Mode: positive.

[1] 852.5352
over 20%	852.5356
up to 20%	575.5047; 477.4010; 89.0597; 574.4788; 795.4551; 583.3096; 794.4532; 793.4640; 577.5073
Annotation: Best ion formula, uncertain: C44H80NNaO11P+. This scan alone may not settle the call. tR 13.5 min.

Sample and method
Source: Tolypocladium inflatum
MS platform: 6545 Q-TOF LC/MS
Preparation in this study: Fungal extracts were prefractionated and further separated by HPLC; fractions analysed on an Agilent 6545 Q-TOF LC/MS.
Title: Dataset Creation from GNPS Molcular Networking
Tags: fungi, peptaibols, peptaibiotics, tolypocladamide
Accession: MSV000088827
